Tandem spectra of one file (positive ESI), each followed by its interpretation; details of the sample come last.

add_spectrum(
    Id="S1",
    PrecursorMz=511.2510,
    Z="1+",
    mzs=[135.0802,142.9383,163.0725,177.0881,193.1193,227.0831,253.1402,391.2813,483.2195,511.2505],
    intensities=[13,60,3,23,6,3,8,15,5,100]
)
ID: Best ion formula, uncertain: C24H40NaO10+. Elutes at 9.3 min.

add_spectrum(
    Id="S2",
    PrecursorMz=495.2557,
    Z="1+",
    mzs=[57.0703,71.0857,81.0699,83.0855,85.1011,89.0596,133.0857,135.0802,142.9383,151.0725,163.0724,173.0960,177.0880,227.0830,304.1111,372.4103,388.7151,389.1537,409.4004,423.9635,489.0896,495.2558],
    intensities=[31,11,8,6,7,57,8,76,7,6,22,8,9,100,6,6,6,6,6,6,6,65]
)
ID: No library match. Candidate ion formulas, none certain: C24H40NaO9+ 0.14. Low-mass fragments fit 89.0596 C4H9O2+, 85.1011 C6H13+, 81.0699 C6H9+, 71.0857 C5H11+, 57.0703 C4H9+. Elutes at 9.4 min.

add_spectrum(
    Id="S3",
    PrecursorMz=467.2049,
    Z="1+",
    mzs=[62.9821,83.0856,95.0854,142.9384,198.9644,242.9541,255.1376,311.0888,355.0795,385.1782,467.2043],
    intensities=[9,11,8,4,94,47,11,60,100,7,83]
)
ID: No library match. No formula scored well. Low-mass fragments fit 95.0854 C7H11+, 83.0856 C6H11+. Elutes at 9.4 min.

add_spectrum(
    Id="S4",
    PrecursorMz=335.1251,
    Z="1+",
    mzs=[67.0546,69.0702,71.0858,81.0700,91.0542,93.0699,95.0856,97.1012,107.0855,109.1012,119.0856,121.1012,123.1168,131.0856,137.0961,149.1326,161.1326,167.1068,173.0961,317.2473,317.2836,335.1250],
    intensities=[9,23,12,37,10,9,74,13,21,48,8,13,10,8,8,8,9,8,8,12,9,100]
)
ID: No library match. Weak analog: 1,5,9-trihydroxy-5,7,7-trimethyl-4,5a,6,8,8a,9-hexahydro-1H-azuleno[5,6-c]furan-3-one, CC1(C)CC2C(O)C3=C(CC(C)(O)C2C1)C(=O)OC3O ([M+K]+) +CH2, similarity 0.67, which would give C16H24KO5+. Candidate ion formulas, none certain: C14H24O7P+ 0.37; C21H19O4+ 0.17. Low-mass fragments fit 109.1012 C8H13+, 107.0855 C8H11+, 95.0856 C7H11+, 81.0700 C6H9+, 69.0702 C5H9+. Elutes at 9.6 min.

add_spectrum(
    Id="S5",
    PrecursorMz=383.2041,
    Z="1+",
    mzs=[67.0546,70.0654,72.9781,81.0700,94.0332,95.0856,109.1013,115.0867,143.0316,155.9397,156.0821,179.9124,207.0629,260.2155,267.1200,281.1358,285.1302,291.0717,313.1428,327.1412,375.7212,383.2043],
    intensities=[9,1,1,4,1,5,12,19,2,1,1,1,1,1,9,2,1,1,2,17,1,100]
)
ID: Best ion formula, uncertain: C18H32NaO7+. Elutes at 9.6 min.

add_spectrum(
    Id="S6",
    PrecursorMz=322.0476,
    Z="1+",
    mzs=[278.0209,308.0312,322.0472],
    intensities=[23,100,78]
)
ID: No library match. Candidate ion formulas, none certain: C14H13NO6P+ 0.09. Elutes at 9.7 min.

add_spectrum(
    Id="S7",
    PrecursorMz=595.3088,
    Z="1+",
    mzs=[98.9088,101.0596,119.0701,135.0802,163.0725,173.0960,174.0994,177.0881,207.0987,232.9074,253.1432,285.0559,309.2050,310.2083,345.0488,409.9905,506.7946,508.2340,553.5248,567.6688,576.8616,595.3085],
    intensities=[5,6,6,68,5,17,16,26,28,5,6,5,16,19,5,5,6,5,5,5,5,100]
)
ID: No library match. No formula scored well. Low-mass fragments fit 119.0701 C5H11O3+. Elutes at 9.7 min.

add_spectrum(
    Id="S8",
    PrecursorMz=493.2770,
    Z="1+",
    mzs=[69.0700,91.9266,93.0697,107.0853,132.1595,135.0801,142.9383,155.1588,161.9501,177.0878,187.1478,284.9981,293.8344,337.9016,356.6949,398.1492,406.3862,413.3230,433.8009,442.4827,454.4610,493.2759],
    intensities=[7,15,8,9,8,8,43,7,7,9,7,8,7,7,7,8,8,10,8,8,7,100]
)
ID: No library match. No formula scored well. Precursor loses SO3 to 413.3230. Low-mass fragments fit 107.0853 C8H11+, 93.0697 C7H9+, 69.0700 C5H9+. Elutes at 9.9 min.

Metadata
Organism: Methanobacterium
MS platform: Q-Exactive
Treatment: 15N labelling
Method: Q-Exactive, MS2 high resolution
Genotype: wild type
Project: Methanobacter - Natural Product screen
